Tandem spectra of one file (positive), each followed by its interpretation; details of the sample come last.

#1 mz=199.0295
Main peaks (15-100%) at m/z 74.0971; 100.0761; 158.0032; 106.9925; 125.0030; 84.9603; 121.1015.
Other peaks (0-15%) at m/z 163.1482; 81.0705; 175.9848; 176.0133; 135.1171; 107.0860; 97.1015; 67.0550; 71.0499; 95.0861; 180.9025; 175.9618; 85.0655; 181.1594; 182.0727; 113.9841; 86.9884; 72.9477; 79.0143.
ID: By mass alone: 71.0499 C4H7O+, 67.0550 C5H7+. Observed at 133 s.

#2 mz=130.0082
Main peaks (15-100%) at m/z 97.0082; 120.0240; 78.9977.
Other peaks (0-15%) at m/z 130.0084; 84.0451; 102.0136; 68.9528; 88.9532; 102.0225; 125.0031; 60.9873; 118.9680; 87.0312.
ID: Probably not a sample metabolite as such: aluminium adduct ion, AlC3H5NO3+. (p = 0.52). Observed at 8 s.

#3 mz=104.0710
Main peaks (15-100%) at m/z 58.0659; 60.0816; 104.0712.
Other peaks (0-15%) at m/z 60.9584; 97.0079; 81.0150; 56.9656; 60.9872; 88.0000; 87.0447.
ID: C4H10NO2+; most likely C4H9NO2 as [M+H]+. No structure assigned. (p = 0.89). Observed at 95 s.
Ranked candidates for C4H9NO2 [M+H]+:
  2-aminobutyric acid, CCC(N)C(=O)O, p=19%
  Dimethylglycine, CN(C)CC(=O)O, p=4%
  N-Ethylglycine, CCNCC(=O)O, p=4%
  other, p=73%
Assigned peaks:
  58.0659 C3H8N+
  60.0816 C3H10N+
  87.0447 C4H7O2+
  104.0712 precursor

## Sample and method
Instrument: Q Exactive
Sample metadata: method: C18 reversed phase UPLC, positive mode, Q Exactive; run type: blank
Dataset: Massive Cotton pos gutcontent faeces
MassIVE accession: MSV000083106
